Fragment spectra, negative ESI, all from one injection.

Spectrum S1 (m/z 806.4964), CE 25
- Strong [>20%]: 255.2329 [C16H31O2-],303.2331 [C20H31O2-],738.5112
- Medium [5-20%]: 140.0109,452.2781
- Weak [<5%]: 84.1208,196.0361 [C3H12NNaO5P-],281.2467 [C16H34NaO2-],301.2176 [C20H29O2-],331.0382,456.6792,531.6013,668.2416
Annotation?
Probably PE 36:4, C41H74NO8P, as [M-H+HCOONa]-. This ion alone may not settle the call. RT = 8.7 min

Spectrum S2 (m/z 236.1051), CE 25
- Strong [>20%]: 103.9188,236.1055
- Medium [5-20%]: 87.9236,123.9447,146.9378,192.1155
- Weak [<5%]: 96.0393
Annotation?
Reads as inorganic or metal-containing ion. RT = 8.7 min

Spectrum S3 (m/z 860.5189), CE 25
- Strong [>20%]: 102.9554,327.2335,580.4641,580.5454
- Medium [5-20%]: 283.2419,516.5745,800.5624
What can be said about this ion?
Ion formula probably C43H81ClNNaO10P-. This ion alone may not settle the call. RT = 8.7 min

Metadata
MS platform: Thermo Q Exactive Orbitrap
Study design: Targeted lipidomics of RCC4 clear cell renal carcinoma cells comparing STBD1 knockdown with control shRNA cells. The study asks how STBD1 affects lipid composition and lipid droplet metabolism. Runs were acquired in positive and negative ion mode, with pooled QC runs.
Run type: pooled QC
Method: negative ion mode
Run details: chromatography: Reversed phase; ACQUITY UPLC CSH C18 (150 x 2.1mm,1.7um); sample source: Renal cancer cells (RCC4) Factor Value[Ion
Study: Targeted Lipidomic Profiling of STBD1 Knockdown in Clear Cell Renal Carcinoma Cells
